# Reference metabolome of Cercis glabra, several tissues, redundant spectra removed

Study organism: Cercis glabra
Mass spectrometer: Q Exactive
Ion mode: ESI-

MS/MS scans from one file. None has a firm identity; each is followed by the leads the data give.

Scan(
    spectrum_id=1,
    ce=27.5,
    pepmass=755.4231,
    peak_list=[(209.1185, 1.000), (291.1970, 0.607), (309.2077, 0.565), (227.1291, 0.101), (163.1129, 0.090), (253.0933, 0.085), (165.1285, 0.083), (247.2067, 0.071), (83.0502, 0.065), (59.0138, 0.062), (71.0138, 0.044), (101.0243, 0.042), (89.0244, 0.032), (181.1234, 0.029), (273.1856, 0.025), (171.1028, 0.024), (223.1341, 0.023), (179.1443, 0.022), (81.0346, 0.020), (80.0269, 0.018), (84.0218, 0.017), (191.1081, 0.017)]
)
Tentative formulas, best first: C39H63O14-, score 0.68. If right, neutral C39H64O14, [M-H]-. If C39H63O14-: assigned ions: 309.2077 C18H29O4-, 291.1970 C18H27O3-, 253.0933 C9H17O8-, 227.1291 C12H19O4-, 209.1185 C12H17O3-, 163.1129 C11H15O-.

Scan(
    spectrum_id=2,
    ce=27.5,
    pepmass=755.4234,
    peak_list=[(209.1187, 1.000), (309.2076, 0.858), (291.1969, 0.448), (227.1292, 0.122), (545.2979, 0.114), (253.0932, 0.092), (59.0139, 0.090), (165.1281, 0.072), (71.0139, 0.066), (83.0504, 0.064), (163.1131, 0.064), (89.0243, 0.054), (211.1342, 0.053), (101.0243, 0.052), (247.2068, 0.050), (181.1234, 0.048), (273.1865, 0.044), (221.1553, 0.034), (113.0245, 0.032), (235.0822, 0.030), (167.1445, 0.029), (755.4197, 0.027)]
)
By mass alone: 83.0504 C5H7O-, 71.0139 C3H3O2-, 59.0139 C2H3O2-. Tentative formulas, best first: C39H63O14-, score 0.63.

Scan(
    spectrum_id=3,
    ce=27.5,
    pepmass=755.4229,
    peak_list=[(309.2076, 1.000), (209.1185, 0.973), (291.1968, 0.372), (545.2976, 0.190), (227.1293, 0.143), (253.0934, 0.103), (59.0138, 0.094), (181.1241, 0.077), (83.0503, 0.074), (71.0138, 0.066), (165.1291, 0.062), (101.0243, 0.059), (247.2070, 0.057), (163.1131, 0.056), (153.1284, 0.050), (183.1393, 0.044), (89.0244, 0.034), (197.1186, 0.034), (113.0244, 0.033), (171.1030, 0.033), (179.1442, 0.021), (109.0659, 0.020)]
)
By mass alone: 83.0503 C5H7O-, 71.0138 C3H3O2-, 59.0138 C2H3O2-. Tentative formulas, best first: C39H63O14-, score 0.84. If right, neutral C39H64O14, [M-H]-.

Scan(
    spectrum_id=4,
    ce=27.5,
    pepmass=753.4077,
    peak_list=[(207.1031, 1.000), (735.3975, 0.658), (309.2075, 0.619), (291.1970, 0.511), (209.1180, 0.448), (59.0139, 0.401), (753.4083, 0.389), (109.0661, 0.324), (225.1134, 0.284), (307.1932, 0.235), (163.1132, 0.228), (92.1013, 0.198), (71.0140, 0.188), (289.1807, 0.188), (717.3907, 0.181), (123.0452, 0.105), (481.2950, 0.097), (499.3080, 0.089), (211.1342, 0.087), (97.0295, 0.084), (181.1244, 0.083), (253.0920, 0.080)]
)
Neutral losses: H2O to 735.3975. Main product ions: 735.3975 C39H59O13-, 309.2075 C18H29O4-, 291.1970 C18H27O3-, 207.1031 C12H15O3-. Ion C39H61O14-, likely [M-H]- of C39H62O14; structure open. Estimated probability 0.71.

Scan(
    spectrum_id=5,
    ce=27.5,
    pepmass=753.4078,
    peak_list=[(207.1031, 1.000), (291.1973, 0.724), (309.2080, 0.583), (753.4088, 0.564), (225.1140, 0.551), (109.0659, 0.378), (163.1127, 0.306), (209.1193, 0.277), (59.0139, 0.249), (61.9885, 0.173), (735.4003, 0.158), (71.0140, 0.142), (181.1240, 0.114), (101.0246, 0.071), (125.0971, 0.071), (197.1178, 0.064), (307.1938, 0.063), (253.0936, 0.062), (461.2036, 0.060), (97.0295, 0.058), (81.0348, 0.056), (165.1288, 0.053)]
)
Neutral losses: H2O to 735.4003. Tentative composition C39H61O14-. Estimated probability 0.77.

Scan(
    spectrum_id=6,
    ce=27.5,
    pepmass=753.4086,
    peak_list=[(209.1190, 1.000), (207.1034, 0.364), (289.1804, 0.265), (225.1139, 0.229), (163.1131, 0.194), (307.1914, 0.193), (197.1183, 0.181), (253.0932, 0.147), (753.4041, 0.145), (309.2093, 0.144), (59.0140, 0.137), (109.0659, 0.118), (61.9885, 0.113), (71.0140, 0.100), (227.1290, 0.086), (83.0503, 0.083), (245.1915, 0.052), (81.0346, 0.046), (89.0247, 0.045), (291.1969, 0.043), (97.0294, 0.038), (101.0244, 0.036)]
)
Tentative composition C39H61O14-. Estimated probability 0.77.

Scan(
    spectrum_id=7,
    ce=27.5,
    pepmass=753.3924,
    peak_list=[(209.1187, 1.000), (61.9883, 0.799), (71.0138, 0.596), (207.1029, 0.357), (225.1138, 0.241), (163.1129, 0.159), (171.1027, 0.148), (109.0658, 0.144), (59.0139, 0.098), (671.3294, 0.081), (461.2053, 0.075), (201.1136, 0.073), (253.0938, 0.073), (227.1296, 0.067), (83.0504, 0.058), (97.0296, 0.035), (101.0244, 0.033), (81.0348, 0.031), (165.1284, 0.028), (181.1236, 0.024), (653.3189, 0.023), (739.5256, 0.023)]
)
By mass alone: 163.1129 C11H15O-, 109.0658 C7H9O-, 71.0138 C3H3O2-.

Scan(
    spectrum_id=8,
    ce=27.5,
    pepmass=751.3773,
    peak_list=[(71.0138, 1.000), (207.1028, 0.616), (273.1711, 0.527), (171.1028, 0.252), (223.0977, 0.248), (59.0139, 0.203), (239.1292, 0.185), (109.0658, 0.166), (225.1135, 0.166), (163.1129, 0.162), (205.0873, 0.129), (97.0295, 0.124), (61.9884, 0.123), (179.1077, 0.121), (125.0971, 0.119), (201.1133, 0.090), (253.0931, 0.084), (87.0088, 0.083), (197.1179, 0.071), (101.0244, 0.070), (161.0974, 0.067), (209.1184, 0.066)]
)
By mass alone: 171.1028 C9H15O3-, 71.0138 C3H3O2-, 59.0139 C2H3O2-. Tentative formulas, best first: C35H59O17-, score 0.51.

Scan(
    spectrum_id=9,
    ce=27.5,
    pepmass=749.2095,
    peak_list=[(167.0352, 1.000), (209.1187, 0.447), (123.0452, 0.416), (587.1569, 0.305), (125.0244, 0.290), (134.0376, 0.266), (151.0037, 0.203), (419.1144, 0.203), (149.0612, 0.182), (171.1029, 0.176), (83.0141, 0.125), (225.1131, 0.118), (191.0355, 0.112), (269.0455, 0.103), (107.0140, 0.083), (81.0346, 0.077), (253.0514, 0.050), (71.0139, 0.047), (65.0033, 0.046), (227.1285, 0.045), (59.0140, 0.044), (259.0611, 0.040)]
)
Neutral losses: C6H10O5 to 587.1569. Tentative composition C38H37O16-. Estimated probability 0.51.

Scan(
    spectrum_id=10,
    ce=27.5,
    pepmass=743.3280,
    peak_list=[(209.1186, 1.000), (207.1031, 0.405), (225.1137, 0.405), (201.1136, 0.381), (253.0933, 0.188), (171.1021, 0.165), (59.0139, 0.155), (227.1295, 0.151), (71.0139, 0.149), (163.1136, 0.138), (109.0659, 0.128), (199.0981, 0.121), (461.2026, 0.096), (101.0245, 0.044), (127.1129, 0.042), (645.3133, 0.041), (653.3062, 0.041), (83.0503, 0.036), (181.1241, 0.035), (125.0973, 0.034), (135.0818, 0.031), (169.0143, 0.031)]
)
By mass alone: 163.1136 C11H15O-, 71.0139 C3H3O2-, 59.0139 C2H3O2-. Tentative formulas, best first: C39H51O14-, score 0.71. If right, neutral C39H52O14, [M-H]-.

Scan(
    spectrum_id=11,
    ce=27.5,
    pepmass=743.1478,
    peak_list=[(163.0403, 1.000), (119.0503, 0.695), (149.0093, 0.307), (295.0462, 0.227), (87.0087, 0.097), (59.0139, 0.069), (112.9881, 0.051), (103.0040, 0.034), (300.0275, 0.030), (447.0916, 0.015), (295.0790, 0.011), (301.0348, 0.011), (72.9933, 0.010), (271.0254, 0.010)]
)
Tentative formulas, best first: C34H31O19-, score 0.76. If right, neutral C34H32O19, [M-H]-. If C34H31O19-: fragments: 295.0462 C13H11O8-, 163.0403 C9H7O3-, 149.0093 C4H5O6-, 119.0503 C8H7O-, 87.0087 C3H3O3-, 59.0139 C2H3O2-.

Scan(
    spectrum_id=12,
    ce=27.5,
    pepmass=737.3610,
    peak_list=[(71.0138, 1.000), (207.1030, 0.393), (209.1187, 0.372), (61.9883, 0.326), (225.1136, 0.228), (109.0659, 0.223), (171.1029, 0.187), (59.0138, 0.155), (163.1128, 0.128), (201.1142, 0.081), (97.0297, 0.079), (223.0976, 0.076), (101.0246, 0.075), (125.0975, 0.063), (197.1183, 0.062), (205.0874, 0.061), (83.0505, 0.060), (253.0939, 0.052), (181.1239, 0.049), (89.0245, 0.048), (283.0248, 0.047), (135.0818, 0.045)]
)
By mass alone: 171.1029 C9H15O3-, 109.0659 C7H9O-, 71.0138 C3H3O2-. Tentative formulas, best first: C34H57O17-, score 0.86.

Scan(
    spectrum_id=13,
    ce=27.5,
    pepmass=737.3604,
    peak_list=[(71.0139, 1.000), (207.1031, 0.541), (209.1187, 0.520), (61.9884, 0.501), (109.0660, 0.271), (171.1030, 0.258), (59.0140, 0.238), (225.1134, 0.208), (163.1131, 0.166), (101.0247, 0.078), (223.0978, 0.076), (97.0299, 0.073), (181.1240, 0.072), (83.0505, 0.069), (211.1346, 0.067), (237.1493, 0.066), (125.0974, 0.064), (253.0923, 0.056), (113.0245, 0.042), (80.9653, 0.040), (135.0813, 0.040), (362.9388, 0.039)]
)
By mass alone: 171.1030 C9H15O3-, 109.0660 C7H9O-, 71.0139 C3H3O2-.

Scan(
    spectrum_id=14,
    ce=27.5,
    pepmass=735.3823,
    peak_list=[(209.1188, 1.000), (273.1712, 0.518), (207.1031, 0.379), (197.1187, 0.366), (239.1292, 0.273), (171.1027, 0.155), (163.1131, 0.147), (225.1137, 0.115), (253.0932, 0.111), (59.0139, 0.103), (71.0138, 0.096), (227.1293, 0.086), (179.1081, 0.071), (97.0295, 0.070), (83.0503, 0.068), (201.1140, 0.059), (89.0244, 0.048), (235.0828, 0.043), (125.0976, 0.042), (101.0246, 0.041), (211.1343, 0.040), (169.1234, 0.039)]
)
By mass alone: 171.1027 C9H15O3-, 163.1131 C11H15O-, 59.0139 C2H3O2-. Tentative formulas, best first: C35H59O16-, score 0.59.

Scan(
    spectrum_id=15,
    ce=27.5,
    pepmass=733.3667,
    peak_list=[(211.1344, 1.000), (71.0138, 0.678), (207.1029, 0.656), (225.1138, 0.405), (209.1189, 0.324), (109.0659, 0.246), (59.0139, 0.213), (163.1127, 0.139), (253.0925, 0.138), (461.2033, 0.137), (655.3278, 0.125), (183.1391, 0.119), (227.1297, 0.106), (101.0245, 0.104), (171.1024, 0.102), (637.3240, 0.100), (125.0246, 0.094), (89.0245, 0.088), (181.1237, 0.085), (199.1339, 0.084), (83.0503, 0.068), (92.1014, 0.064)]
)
Tentative formulas, best first: C35H57O16-, score 0.64. If C35H57O16-: assigned ions: 225.1138 C12H17O4-, 211.1344 C12H19O3-, 207.1029 C12H15O3-, 71.0138 C3H3O2-.

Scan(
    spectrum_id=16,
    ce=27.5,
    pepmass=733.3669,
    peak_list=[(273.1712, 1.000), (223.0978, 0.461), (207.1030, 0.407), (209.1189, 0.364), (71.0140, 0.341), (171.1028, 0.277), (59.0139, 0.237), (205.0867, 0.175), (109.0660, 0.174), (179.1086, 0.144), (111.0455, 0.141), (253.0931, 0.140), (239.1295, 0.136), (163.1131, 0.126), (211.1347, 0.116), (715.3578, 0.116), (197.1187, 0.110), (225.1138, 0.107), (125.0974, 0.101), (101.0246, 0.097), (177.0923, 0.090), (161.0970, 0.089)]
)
Neutral losses: H2O to 715.3578. Tentative formulas, best first: C35H57O16-, score 0.61. If C35H57O16-: assigned ions: 273.1712 C14H25O5-, 223.0978 C12H15O4-.

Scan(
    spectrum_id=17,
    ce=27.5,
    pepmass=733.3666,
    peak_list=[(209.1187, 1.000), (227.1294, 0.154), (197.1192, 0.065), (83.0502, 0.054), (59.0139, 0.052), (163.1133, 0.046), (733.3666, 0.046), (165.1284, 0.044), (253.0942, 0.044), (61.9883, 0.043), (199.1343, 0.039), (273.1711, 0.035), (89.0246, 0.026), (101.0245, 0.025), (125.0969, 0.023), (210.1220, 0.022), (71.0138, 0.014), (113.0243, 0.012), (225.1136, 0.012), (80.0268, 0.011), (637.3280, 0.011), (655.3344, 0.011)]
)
Tentative composition C35H57O16-. Estimated probability 0.51.

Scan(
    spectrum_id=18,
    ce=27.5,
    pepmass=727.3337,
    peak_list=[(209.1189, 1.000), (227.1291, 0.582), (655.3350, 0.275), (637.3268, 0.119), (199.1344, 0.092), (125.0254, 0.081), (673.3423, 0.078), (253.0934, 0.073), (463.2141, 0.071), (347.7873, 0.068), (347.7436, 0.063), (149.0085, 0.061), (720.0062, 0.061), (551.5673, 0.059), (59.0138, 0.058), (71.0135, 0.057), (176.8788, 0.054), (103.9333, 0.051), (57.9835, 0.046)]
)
By mass alone: 71.0135 C3H3O2-, 59.0138 C2H3O2-.

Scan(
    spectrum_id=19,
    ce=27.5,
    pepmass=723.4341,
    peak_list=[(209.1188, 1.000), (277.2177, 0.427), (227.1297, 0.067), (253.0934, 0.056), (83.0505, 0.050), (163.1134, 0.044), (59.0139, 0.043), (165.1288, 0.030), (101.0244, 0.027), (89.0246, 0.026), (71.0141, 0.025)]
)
Tentative formulas, best first: C39H63O12-, score 0.33; C38H64N2O9P-, score 0.11.

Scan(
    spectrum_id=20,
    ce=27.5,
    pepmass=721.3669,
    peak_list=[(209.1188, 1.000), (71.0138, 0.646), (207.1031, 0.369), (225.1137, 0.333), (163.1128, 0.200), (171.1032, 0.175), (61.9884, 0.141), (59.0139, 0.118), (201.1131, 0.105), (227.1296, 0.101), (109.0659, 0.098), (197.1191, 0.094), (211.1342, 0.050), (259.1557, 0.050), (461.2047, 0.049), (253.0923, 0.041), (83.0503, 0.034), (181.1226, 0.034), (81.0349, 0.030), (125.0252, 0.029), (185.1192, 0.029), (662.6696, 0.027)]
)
By mass alone: 171.1032 C9H15O3-, 163.1128 C11H15O-, 71.0138 C3H3O2-. Tentative formulas, best first: C34H57O16-, score 0.39.

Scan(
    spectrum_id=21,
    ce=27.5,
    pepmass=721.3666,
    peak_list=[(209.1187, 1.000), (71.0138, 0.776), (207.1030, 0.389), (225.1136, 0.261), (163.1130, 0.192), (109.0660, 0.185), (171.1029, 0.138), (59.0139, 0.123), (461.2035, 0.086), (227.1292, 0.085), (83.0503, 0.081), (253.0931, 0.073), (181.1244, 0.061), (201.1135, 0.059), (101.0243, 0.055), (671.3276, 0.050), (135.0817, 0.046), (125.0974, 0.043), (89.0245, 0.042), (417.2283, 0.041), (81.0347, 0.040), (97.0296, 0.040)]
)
Tentative formulas, best first: C34H57O16-, score 0.56. If C34H57O16-: assigned ions: 209.1187 C12H17O3-, 207.1030 C12H15O3-, 71.0138 C3H3O2-.

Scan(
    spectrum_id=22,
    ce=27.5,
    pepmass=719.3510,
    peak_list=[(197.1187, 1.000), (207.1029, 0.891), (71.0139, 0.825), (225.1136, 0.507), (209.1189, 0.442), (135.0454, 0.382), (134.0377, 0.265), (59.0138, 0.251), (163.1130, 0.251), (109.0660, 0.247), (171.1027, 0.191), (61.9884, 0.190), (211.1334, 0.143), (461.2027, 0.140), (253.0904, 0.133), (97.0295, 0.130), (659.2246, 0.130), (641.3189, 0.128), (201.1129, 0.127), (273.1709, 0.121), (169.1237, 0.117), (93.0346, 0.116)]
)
By mass alone: 163.1130 C11H15O-, 71.0139 C3H3O2-, 59.0138 C2H3O2-.
